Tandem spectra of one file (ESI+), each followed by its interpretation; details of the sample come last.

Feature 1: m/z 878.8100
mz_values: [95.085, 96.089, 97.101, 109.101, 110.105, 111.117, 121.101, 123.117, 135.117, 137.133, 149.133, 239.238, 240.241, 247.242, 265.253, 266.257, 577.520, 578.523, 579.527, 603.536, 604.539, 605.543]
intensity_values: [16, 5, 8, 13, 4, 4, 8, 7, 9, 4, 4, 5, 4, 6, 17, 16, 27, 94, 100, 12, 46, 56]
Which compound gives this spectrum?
Best ion formula, uncertain: C55H106NO6+. The selected precursor is its M+2 isotope peak. Retention time: 1687 s.

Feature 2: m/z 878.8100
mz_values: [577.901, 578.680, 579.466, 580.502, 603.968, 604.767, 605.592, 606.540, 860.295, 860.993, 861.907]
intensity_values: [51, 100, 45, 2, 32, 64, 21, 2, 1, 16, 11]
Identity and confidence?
Best ion formula, uncertain: C55H106NO6+. The selected precursor is its M+2 isotope peak. Retention time: 1687 s.

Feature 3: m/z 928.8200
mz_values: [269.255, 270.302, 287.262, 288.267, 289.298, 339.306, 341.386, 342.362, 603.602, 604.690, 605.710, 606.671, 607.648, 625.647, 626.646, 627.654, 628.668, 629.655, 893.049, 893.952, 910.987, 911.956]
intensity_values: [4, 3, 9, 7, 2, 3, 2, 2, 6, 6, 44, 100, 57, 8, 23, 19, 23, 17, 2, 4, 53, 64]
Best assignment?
Best ion formula, uncertain: C59H108NO6+. The selected precursor is its M+2 isotope peak. Retention time: 1688 s.

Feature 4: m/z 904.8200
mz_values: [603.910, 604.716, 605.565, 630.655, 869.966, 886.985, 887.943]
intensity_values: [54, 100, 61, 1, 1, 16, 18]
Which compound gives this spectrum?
Best ion formula, uncertain: C57H108NO6+. The selected precursor is its M+2 isotope peak. Retention time: 1690 s.

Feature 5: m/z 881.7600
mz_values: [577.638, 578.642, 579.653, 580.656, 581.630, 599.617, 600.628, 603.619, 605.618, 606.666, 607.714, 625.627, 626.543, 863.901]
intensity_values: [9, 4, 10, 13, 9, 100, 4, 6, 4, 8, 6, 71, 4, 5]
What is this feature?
Composition C55H102NaO6+; not identified further. A better scan would help confirm this. Retention time: 1692 s.

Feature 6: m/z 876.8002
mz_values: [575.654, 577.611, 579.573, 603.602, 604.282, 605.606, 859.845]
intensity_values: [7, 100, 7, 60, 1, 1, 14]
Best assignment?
Composition C55H106NO6+; not identified further. A better scan would help confirm this. Retention time: 1695 s.

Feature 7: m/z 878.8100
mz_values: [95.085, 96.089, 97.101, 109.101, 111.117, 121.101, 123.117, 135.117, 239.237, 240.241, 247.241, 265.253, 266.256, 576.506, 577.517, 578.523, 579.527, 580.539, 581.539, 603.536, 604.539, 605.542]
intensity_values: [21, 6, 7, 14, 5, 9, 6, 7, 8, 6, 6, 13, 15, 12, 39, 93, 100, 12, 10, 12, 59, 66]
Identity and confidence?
Best ion formula, uncertain: C55H106NO6+. The selected precursor is its M+2 isotope peak. Retention time: 1698 s.

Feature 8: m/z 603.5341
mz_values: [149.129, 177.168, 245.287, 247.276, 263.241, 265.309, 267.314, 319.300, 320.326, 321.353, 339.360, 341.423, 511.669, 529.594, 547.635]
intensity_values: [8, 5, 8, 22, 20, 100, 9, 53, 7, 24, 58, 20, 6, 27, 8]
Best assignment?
Best ion formula, uncertain: C39H71O4+. Retention time: 1700 s.

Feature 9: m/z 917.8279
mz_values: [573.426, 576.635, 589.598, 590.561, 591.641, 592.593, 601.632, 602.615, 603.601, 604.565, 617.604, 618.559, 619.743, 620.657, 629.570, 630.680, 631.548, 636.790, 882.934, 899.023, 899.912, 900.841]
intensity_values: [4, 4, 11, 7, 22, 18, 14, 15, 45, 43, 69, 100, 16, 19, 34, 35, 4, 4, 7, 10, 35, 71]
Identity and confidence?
Best ion formula, uncertain: C57H109N2O6+. Another ion of the same compound would help confirm this. Retention time: 1700 s.

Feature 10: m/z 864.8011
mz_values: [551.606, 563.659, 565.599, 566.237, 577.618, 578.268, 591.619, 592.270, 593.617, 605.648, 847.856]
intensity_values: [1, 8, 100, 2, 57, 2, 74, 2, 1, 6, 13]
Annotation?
Composition C54H106NO6+; not identified further. A better scan would help confirm this. Retention time: 1701 s.

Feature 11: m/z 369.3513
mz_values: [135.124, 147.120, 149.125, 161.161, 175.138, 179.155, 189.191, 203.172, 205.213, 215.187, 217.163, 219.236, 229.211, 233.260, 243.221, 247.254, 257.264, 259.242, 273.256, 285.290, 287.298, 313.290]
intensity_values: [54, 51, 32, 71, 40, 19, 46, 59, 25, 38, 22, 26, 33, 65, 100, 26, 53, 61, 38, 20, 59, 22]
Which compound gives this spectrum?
Composition C27H45+; not identified further. A better scan would help confirm this. Some main peaks are unassigned, so the spectrum may be mixed. Retention time: 1703 s.

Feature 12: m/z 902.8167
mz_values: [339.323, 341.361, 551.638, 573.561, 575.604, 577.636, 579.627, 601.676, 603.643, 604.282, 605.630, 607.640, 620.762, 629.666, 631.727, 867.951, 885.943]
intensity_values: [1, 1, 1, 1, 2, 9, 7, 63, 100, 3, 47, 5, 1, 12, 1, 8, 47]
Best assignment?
Best ion formula, uncertain: C57H108NO6+. Retention time: 1706 s.

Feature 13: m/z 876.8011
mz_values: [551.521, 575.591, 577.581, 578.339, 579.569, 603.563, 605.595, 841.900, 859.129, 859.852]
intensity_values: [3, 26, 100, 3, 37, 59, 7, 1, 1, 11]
annotation: [null, null, null, null, "C38H75O3+", null, null, null, null, null]
Which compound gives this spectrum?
Composition C55H106NO6+; not identified further. Class: Glycerolipids. A better scan would help confirm this. Confidence 0.98. Retention time: 1706 s.

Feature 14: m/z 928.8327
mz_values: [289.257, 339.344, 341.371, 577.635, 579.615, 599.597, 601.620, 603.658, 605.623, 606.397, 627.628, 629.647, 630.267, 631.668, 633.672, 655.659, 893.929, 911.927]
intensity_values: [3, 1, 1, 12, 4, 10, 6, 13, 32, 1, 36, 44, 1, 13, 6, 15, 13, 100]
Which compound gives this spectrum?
Best ion formula, uncertain: C59H110NO6+. Retention time: 1706 s.

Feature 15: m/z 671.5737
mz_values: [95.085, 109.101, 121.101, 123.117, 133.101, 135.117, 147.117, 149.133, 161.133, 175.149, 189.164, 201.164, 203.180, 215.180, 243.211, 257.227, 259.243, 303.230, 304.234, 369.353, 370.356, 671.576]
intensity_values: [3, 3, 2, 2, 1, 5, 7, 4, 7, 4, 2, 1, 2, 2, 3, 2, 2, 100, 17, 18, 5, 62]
annotation: [null, null, null, null, null, "C10H15+", "C11H15+", null, "C12H17+", "C13H19+", null, null, null, null, null, null, null, "C18H32NaO2+", null, "C27H45+", null, "C45H76NaO2+ precursor"]
What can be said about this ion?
A weak lead: CE 18:2, C45H76O2, [M+Na]+. Confidence 0.57. Retention time: 1708 s.

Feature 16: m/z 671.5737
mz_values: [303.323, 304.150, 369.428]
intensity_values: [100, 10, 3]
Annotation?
Composition C45H76NaO2+; not identified further. A better scan would help confirm this. Some main peaks are unassigned, so the spectrum may be mixed. Retention time: 1709 s.

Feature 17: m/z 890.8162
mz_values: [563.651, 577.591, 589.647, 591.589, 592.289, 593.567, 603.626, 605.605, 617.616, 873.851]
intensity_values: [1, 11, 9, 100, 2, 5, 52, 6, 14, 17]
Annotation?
Composition C56H108NO6+; not identified further. A better scan would help confirm this. Retention time: 1710 s.

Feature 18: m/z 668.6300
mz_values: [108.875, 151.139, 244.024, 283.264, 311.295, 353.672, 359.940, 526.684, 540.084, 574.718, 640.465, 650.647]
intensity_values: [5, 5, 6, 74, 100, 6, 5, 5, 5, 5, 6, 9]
annotation: [null, null, null, "C18H35O2+", "C20H39O2+", null, null, null, null, null, null, null]
What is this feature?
Best ion formula, uncertain: C45H82NO2+. A better scan would help confirm this. Confidence 0.64. Retention time: 1711 s.

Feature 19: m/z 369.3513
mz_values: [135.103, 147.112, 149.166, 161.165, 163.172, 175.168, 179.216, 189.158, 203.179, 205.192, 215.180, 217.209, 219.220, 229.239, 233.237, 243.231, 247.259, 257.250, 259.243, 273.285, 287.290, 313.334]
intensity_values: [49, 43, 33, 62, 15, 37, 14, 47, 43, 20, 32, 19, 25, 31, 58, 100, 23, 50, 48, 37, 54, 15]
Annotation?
Best ion formula, uncertain: C27H45+. Some main peaks are unassigned, so the spectrum may be mixed. Retention time: 1712 s.

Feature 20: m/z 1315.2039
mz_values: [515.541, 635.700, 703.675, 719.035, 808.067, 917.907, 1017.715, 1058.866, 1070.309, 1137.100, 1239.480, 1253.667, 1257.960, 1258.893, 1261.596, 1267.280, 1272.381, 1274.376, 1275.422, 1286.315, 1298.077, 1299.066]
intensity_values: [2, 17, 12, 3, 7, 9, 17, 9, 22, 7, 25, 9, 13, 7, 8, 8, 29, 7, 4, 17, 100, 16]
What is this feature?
Best ion formula, uncertain: C90H156NO4+. Another ion of the same compound would help confirm this. Some main peaks are unassigned, so the spectrum may be mixed. Retention time: 1712 s.

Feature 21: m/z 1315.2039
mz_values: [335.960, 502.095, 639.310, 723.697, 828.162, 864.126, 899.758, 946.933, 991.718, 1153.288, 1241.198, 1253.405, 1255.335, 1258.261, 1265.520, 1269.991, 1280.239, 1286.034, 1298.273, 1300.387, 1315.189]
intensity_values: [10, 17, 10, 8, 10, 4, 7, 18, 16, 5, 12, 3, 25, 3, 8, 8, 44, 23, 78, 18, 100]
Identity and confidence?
Best ion formula, uncertain: C90H156NO4+. Another ion of the same compound would help confirm this. Some main peaks are unassigned, so the spectrum may be mixed. Retention time: 1713 s.

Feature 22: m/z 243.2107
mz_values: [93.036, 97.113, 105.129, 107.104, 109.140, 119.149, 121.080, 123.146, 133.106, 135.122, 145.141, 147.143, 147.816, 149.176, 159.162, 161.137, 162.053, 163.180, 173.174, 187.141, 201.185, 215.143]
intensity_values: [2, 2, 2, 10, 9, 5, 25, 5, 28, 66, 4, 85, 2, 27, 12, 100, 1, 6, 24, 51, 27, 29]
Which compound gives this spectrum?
Composition C18H27+; not identified further. A better scan would help confirm this. Some main peaks are unassigned, so the spectrum may be mixed. Retention time: 1713 s.

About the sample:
Mass spectrometer: LTQ Velos ETD
Sample: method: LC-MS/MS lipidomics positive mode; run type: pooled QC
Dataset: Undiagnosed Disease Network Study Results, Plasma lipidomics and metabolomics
